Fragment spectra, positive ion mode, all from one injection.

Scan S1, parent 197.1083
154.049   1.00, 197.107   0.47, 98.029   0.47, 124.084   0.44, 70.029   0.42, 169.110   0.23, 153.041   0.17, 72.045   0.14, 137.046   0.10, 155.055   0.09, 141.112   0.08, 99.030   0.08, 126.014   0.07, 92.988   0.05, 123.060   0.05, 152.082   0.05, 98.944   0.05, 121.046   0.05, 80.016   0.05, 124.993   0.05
No confident formula. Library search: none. RT 4.0 min.

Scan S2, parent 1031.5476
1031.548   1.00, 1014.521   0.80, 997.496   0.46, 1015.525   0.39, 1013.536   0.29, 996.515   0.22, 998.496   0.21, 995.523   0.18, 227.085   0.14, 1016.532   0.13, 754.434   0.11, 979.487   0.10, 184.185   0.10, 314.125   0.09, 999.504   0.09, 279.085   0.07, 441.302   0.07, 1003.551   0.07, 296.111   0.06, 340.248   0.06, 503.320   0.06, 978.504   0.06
Losses from the precursor: NH3 to 1014.521, H2O to 1013.536, 2 H2O to 995.523. No confident formula. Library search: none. RT 4.1 min.

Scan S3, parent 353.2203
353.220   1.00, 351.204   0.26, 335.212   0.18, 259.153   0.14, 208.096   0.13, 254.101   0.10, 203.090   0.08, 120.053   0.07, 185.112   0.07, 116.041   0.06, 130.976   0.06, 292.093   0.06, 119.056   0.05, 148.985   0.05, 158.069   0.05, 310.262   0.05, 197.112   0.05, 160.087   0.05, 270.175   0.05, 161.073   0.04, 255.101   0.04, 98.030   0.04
Fragments with one fitting formula: 160.087 C9H10N3+. No confident formula. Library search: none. RT 4.1 min.

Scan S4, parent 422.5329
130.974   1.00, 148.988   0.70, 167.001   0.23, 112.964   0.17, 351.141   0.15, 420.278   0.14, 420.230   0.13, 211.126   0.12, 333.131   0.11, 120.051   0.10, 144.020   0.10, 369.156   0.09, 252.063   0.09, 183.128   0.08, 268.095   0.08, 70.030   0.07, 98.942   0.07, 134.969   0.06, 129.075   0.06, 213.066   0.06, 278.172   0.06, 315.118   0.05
Likely inorganic or metal-containing ion. Estimated probability 0.80. RT 4.2 min.

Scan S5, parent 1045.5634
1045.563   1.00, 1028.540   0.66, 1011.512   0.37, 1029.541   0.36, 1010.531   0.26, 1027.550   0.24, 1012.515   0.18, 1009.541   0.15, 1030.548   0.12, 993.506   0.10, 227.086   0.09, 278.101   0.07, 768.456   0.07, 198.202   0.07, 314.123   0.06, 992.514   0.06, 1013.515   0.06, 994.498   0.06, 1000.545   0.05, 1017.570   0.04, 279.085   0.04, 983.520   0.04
Losses from the precursor: H2O to 1027.550, 2 H2O to 1009.541. No confident formula. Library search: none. RT 4.2 min.

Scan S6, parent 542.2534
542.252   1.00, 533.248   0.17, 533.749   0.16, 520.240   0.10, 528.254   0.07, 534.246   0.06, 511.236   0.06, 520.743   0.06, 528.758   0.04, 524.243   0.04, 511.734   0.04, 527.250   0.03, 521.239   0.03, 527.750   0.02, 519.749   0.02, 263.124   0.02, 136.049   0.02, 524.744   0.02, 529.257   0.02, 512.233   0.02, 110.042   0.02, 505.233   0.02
Losses from the precursor: H2O to 524.243. No confident formula. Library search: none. RT 4.2 min.

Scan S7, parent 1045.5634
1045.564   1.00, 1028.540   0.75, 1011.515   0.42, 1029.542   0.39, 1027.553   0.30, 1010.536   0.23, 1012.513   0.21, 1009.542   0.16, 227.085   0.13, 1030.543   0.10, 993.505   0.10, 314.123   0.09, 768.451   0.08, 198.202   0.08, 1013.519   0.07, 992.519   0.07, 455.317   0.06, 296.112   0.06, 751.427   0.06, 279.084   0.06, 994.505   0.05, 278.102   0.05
Losses from the precursor: H2O to 1027.553, 2 H2O to 1009.542. No confident formula. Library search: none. RT 4.2 min.

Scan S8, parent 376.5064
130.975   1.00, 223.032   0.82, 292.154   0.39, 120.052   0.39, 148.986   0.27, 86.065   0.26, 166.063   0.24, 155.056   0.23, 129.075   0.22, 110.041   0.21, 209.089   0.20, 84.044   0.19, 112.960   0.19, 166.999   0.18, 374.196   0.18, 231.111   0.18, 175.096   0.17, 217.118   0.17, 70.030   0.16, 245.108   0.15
Likely inorganic or metal-containing ion. A better scan would help confirm this. Estimated probability 0.76. RT 4.3 min.

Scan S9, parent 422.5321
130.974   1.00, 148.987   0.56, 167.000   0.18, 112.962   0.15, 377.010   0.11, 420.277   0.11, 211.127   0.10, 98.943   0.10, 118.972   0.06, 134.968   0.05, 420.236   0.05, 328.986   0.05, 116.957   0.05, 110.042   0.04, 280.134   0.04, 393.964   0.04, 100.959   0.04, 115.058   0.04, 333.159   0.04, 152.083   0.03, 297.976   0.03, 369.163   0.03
Likely inorganic or metal-containing ion. Estimated probability 0.80. RT 4.3 min.

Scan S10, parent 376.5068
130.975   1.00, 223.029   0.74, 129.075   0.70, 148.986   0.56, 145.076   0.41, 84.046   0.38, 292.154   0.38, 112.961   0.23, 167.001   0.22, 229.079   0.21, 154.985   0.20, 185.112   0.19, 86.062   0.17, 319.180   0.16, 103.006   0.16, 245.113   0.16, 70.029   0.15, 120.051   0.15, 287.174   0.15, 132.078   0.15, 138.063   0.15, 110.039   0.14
Likely inorganic or metal-containing ion. A better scan would help confirm this. Estimated probability 0.78. RT 4.3 min.

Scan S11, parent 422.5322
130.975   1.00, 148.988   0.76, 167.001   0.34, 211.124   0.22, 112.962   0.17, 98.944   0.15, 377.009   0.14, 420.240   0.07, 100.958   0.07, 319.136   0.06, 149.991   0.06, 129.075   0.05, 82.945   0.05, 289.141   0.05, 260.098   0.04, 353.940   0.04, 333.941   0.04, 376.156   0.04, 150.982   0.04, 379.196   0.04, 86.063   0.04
Likely inorganic or metal-containing ion. Estimated probability 0.80. RT 4.3 min.

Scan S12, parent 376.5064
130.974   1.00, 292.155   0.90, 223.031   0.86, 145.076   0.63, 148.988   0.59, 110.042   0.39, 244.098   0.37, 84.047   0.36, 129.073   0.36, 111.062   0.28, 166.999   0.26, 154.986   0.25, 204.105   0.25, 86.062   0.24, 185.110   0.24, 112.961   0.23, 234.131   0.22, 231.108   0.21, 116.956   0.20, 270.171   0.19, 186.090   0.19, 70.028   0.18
Likely inorganic or metal-containing ion. A better scan would help confirm this. Estimated probability 0.75. RT 4.4 min.

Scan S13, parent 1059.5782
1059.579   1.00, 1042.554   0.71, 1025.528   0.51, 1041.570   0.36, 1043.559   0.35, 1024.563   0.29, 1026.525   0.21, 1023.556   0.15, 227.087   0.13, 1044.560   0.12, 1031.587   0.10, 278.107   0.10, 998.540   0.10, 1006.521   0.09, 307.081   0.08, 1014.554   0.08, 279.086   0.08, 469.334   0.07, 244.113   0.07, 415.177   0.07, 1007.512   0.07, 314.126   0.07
Losses from the precursor: 2 H2O to 1023.556, CH3NO to 1014.554. No confident formula. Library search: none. RT 4.4 min.

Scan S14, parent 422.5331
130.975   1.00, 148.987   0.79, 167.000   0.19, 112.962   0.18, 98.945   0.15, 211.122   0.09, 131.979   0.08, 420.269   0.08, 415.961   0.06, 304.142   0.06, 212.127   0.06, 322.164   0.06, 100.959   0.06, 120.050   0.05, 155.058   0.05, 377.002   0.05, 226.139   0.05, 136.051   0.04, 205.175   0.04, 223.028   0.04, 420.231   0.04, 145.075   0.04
Likely inorganic or metal-containing ion. Estimated probability 0.80. RT 4.4 min.

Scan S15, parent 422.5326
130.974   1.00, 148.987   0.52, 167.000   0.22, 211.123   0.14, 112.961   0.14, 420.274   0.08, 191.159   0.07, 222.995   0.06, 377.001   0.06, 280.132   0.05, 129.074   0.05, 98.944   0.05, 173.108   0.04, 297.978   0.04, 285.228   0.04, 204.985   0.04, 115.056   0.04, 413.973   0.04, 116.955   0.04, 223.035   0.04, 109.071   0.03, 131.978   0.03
Likely inorganic or metal-containing ion. Estimated probability 0.80. RT 4.5 min.

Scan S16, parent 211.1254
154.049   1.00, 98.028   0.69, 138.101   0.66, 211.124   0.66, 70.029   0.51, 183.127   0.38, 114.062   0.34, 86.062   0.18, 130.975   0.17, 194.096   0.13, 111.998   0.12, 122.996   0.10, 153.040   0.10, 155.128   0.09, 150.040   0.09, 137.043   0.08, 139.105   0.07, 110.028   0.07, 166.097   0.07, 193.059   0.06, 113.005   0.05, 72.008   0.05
No confident formula. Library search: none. RT 4.5 min.

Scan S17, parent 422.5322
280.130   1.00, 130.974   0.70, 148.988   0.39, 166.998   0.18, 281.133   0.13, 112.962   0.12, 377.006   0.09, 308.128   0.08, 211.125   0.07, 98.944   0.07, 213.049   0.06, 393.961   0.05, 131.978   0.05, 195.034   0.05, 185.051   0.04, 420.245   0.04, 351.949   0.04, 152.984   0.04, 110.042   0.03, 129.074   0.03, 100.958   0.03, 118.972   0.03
Likely inorganic or metal-containing ion. A better scan would help confirm this. Estimated probability 0.78. RT 4.5 min.

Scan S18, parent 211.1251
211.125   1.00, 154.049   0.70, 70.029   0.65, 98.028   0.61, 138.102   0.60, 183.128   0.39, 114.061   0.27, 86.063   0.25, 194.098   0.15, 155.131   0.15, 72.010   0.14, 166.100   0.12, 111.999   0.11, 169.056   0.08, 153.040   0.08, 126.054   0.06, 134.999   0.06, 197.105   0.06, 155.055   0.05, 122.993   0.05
Losses from the precursor: NH3 to 194.098. No confident formula. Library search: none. RT 4.5 min.

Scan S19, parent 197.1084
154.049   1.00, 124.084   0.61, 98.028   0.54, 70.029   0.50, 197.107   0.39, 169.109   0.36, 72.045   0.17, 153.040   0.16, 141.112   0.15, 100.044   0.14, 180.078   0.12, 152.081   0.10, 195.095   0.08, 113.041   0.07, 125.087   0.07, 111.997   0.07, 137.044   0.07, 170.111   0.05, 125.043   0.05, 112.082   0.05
No confident formula. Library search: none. RT 4.5 min.

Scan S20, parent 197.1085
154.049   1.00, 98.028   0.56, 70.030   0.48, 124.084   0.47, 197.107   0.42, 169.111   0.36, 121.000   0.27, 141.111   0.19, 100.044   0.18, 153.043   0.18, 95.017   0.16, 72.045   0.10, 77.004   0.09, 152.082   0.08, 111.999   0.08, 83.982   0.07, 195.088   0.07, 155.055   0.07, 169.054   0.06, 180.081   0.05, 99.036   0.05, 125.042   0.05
No confident formula. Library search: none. RT 4.6 min.

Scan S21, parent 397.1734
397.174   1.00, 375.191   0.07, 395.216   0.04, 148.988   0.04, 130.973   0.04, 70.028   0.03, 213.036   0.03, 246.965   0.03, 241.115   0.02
Tentative composition C20H26N2NaO5+. A better scan would help confirm this. RT 4.6 min.

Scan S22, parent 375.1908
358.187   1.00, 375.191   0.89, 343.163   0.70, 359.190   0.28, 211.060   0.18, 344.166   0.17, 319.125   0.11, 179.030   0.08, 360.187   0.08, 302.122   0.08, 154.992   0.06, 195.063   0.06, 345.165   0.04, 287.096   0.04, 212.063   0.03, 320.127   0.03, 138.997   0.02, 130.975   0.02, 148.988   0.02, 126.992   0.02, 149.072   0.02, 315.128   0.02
Tentative composition C20H27N2O5+. This ion alone may not settle the call. RT 4.6 min.

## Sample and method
Organism: Staphylococcus sp.
MS platform: impact HD
Study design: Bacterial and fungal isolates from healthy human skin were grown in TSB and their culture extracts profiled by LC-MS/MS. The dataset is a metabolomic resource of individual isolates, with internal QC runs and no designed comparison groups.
Run details: medium: TSB; material: culture extract of skin isolate; setting: human skin isolate; extract: SPE HLB, 100% MeOH elution
Dataset: Human Skin Microbiome Isolates
Tags: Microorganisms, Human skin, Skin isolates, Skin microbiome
